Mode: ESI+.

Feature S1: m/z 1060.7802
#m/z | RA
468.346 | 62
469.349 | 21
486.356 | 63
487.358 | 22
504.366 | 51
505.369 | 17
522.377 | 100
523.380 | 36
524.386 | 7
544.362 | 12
Likely formula C30H51NO6 ([2M+NH4]+, ion C60H106N3O12+). Likely class: Steroids and steroid derivatives. This ion alone may not settle the call. Estimated probability 0.84. Eluted at 5.2 min.

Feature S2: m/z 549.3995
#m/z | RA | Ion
158.096 | 4 | C11H12N+
175.122 | 8 | C11H15N2+
253.194 | 3 | C19H25+
397.309 | 5 | 
415.318 | 10 | 
416.320 | 3 | 
433.327 | 3 | 
496.353 | 3 | C30H46N3O3+ (loss of 2 H2O + NH3)
531.389 | 5 | C30H51N4O4+ (loss of H2O)
549.400 | 100 | precursor
Likely Arg-UDCA, CC(CCC(=O)NC(CCCNC(=N)N)C(=O)O)C1CCC2C3C(O)CC4CC(O)CCC4(C)C3CCC12C or a close isomer (C30H52N4O5, [M+H]+). Likely class: Steroids and steroid derivatives. Estimated probability 0.83. Eluted at 4.4 min.
Chance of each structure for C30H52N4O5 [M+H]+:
- Arg-UDCA, CC(CCC(=O)NC(CCCNC(=N)N)C(=O)O)C1CCC2C3C(O)CC4CC(O)CCC4(C)C3CCC12C: 0.44
- Arg-DCA, CC(CCC(=O)NC(CCCNC(=N)N)C(=O)O)C1CCC2C3CCC4CC(O)CCC4(C)C3CC(O)C12C: 0.06
- none of these: 0.50

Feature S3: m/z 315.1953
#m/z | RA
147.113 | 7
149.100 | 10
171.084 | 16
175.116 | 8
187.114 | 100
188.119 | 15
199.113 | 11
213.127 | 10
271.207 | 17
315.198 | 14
Best ion formula, uncertain: C20H27O3+. A better scan would help confirm this. Some main peaks are unassigned, so the spectrum may be mixed. Eluted at 5.8 min.

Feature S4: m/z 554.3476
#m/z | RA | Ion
120.086 | 65 | 
126.027 | 65 | 
182.084 | 76 | 
201.166 | 69 | 
236.061 | 84 | 
309.258 | 100 | C23H33+
321.256 | 78 | C24H33+
335.236 | 67 | C24H31O+
502.297 | 86 | C32H40NO4+ (loss of CH8O2)
520.310 | 65 | C32H42NO5+ (loss of CH6O)
Likely formula C33H47NO6 ([M+H]+, ion C33H48NO6+). Likely class: Steroids and steroid derivatives. A better scan would help confirm this. Estimated probability 0.76. Eluted at 5.0 min.
Chance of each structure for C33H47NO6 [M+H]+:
- CC(CCC(=O)NC(Cc1ccccc1)C(=O)O)C1CCC2C3C(=O)CC4CC(O)CCC4(C)C3CC(O)C12C (in silico): 0.13
- none of these: 0.87

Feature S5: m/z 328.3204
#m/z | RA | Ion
95.093 | 8 | 
280.300 | 30 | C19H38N+ (loss of CH4O2)
281.291 | 9 | 
292.299 | 41 | C20H38N+ (loss of 2 H2O)
310.257 | 8 | 
310.311 | 100 | C20H40NO+ (loss of H2O)
311.314 | 21 | 
312.320 | 12 | 
326.233 | 29 | 
326.277 | 7 | 
Likely formula C20H41NO2 ([M+H]+, ion C20H42NO2+). Estimated probability 0.81. Eluted at 5.9 min.
Chance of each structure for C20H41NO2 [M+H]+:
- N,N-Dimethylsphingosine, CCCCCCCCCCCCCC=CC(O)C(CO)N(C)C: 0.10
- none of these: 0.90

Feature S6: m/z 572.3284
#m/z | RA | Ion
126.027 | 34 | 
236.060 | 29 | C8H14NO5S+
251.181 | 45 | 
253.197 | 27 | 
319.241 | 32 | 
500.281 | 53 | 
502.299 | 33 | 
518.292 | 38 | C29H44NO5S+ (loss of 3 H2O)
520.309 | 100 | 
521.319 | 21 | 
The ion is C29H50NO8S+. Likely class: Steroids and steroid derivatives. Estimated probability 0.98. Eluted at 4.6 min.

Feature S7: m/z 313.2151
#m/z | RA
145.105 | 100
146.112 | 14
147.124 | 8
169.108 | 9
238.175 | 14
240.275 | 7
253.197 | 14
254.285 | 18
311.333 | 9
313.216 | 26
The ion is C21H29O2+. Some main peaks are unassigned, so the spectrum may be mixed. Eluted at 6.0 min.

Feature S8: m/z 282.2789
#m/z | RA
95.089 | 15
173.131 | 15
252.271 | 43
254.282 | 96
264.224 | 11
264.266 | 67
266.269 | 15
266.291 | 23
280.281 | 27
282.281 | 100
The ion is C18H36NO+. Eluted at 5.5 min.

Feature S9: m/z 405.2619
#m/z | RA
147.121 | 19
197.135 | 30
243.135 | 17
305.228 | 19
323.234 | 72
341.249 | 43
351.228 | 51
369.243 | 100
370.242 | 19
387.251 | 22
The ion is C24H37O5+. A better scan would help confirm this. Eluted at 4.4 min.

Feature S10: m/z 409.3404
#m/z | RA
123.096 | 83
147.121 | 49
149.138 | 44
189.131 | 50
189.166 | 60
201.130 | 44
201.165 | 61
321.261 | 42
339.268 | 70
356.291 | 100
Best ion formula, uncertain: C24H45N2O3+. A better scan would help confirm this. Some main peaks are unassigned, so the spectrum may be mixed. Eluted at 5.1 min.

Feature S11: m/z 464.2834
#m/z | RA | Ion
109.106 | 47 | 
126.026 | 100 | 
135.121 | 39 | 
159.118 | 43 | C12H15+
201.164 | 58 | C15H21+
208.061 | 61 | C10H10NO4+
211.152 | 62 | C13H23S+
229.164 | 42 | C13H25OS+
339.268 | 50 | C24H35O+
464.284 | 99 | precursor
Best ion formula, uncertain: C26H42NO4S+. Likely class: Steroids and steroid derivatives. Estimated probability 0.89. Eluted at 4.7 min.

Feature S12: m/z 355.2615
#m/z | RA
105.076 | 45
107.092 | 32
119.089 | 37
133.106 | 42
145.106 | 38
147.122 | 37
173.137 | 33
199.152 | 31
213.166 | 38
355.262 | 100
The ion is C24H35O2+. Some main peaks are unassigned, so the spectrum may be mixed. Eluted at 5.1 min.

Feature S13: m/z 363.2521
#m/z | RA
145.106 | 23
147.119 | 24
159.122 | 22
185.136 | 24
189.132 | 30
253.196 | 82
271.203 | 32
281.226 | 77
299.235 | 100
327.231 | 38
Losses from the precursor: 2 H2O to 327.231. No confident formula. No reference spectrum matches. Eluted at 4.8 min.

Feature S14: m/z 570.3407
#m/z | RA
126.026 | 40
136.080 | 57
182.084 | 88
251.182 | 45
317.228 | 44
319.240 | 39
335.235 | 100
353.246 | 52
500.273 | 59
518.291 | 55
Best ion formula, uncertain: C33H48NO7+. Eluted at 4.5 min.

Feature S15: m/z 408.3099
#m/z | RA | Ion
147.122 | 17 | 
159.120 | 20 | 
161.136 | 12 | 
199.153 | 11 | 
207.141 | 13 | 
247.170 | 16 | C16H23O2+
337.252 | 36 | C24H33O+ (loss of H9NO3)
355.262 | 100 | C24H35O2+ (loss of 2 H2O + NH3)
356.268 | 22 | 
391.281 | 36 | 
Best ion formula, uncertain: C24H42NO4+. This ion alone may not settle the call. Estimated probability 0.80. Eluted at 5.2 min.

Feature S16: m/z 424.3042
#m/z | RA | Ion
159.118 | 25 | 
213.165 | 21 | C16H21+
245.154 | 27 | 
307.241 | 16 | C23H31+
317.229 | 19 | 
335.240 | 44 | 
353.246 | 100 | C24H33O2+ (loss of H9NO3)
354.247 | 21 | 
355.262 | 22 | 
371.260 | 45 | C24H35O3+ (loss of 2 H2O + NH3)
Likely 3-Dehydrocholic acid, CC(CCC(=O)O)C1CCC2C3C(O)CC4CC(=O)CCC4(C)C3CC(O)C12C or a close isomer (C24H38O5, [M+NH4]+). Likely class: Steroids and steroid derivatives. A better scan would help confirm this. Estimated probability 0.77. Eluted at 4.7 min.
Chance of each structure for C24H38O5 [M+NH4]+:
- 3-Dehydrocholic acid, CC(CCC(=O)O)C1CCC2C3C(O)CC4CC(=O)CCC4(C)C3CC(O)C12C: 0.32
- none of these: 0.68

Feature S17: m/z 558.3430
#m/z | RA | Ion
126.026 | 99 | 
159.120 | 35 | C9H19S+
201.166 | 50 | C12H25S+
215.181 | 41 | C16H23+
236.061 | 67 | C8H14NO5S+
321.257 | 51 | 
379.296 | 43 | 
502.297 | 71 | 
504.310 | 100 | 
505.313 | 36 | 
Likely formula C29H51NO7S ([M+H]+, ion C29H52NO7S+). Likely class: Steroids and steroid derivatives. Estimated probability 0.88. Eluted at 4.9 min.
Chance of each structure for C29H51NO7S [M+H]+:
- CC(CCC(O)C(C)C(=O)NCCS(=O)(=O)O)C1CCC2C3C(O)CC4CC(O)CCC4(C)C3CCC12C (in silico): 0.14
- CC(CCCC(C)C1CCC2C3C(O)CC4CC(O)CCC4(C)C3CC(O)C12C)C(=O)NCCS(=O)(=O)O: 0.06
- CC(CCCC(C)C1CCC2C3C(O)CC4CC(O)CC(O)C4(C)C3CCC12C)C(=O)NCCS(=O)(=O)O: 0.03
- none of these: 0.77

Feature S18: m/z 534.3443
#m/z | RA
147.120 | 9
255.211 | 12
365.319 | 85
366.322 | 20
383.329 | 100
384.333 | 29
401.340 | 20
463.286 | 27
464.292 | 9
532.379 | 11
The ion is C27H52NO7S+. A better scan would help confirm this. Eluted at 5.4 min.

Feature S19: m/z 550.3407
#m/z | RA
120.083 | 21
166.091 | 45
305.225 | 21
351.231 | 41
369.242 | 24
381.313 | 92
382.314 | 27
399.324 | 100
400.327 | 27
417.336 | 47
Best ion formula, uncertain: C27H52NO8S+. Eluted at 4.8 min.

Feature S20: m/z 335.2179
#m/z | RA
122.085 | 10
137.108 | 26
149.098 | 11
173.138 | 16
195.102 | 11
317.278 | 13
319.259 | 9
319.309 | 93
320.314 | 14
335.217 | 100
Small ions: 137.108 C8H13N2+. No confident formula. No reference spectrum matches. Eluted at 5.5 min.

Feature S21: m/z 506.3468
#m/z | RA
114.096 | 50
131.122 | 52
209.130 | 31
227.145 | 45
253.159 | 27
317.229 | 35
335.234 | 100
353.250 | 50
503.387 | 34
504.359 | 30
Best ion formula, uncertain: C29H48NO6+. Some main peaks are unassigned, so the spectrum may be mixed. Eluted at 4.8 min.

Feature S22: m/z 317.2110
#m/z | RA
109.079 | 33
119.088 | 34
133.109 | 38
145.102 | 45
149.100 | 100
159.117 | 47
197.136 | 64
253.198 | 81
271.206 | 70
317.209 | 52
The ion is C20H29O3+. Some main peaks are unassigned, so the spectrum may be mixed. Eluted at 5.9 min.

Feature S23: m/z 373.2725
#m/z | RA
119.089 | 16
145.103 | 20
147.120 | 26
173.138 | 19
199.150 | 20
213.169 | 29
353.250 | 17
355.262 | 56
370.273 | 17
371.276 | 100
The ion is C24H37O3+. Some main peaks are unassigned, so the spectrum may be mixed. Eluted at 4.4 min.

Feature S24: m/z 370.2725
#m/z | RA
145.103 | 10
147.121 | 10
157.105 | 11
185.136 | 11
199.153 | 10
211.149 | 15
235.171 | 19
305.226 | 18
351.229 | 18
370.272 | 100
Best ion formula, uncertain: C24H36NO2+. Eluted at 4.4 min.

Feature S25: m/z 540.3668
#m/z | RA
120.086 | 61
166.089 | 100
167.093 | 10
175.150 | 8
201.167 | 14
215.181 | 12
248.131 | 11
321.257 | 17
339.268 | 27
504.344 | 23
The ion is C33H50NO5+. A better scan would help confirm this. Eluted at 5.8 min.

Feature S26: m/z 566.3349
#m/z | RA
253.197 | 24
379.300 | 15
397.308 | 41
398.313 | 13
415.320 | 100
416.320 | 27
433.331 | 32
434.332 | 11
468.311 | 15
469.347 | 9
Best ion formula, uncertain: C27H52NO9S+. This ion alone may not settle the call. Eluted at 4.4 min.

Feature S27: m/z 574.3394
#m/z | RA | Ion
126.027 | 65 | 
213.166 | 26 | C16H21+
251.180 | 26 | C19H23+
253.195 | 54 | C19H25+
319.241 | 29 | 
500.280 | 37 | 
502.298 | 49 | C29H44NO4S+ (loss of H8O4)
504.312 | 40 | 
518.293 | 33 | 
520.309 | 100 | C29H46NO5S+ (loss of 3 H2O)
Likely CC(CCC(O)C(C)C(=O)NCCS(=O)(=O)O)C1CCC2C3C(O)CC4CC(O)CCC4(C)C3CC(O)C12C or a close isomer (C29H51NO8S, [M+H]+). Likely class: Steroids and steroid derivatives. Estimated probability 0.88. Eluted at 4.5 min.
Chance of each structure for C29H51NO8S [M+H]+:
- CC(CCC(O)C(C)C(=O)NCCS(=O)(=O)O)C1CCC2C3C(O)CC4CC(O)CCC4(C)C3CC(O)C12C: 0.27
- none of these: 0.73

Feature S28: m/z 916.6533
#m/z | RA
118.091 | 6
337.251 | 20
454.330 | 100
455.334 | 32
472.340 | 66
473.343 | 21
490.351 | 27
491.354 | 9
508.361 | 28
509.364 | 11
Best ion formula, uncertain: C52H90N3O10+. This ion alone may not settle the call. Estimated probability 0.59. Eluted at 5.0 min.

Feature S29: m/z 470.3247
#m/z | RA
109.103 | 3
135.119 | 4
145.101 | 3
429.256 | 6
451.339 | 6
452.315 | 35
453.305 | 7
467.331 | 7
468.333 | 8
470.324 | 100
Best ion formula, uncertain: C29H44NO4+. Eluted at 4.8 min.

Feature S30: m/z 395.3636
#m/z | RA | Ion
111.099 | 8 | 
296.296 | 9 | C19H38NO+ (loss of C5H9NO)
319.313 | 18 | C21H39N2+ (loss of C3H8O2)
333.325 | 30 | C22H41N2+ (loss of C2H6O2)
334.331 | 10 | 
375.336 | 13 | 
377.350 | 88 | C24H45N2O+ (loss of H2O)
378.354 | 24 | 
393.348 | 14 | 
395.362 | 100 | precursor
Best ion formula, uncertain: C24H47N2O2+. A better scan would help confirm this. Estimated probability 0.57. Eluted at 5.9 min.
Chance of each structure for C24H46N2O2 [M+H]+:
- 1,14-diazacyclohexacosane-2,15-dione, O=C1CCCCCCCCCCCNC(=O)CCCCCCCCCCCN1: 0.19
- none of these: 0.81

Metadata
Source given for the study: animalia
MS platform: maXis
Preparation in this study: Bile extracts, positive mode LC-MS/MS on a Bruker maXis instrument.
Material: bile
Method: positive mode LC-MS/MS, maXis
Project: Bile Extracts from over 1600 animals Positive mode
Tags: Bile Acids, Animals, Bile Salts
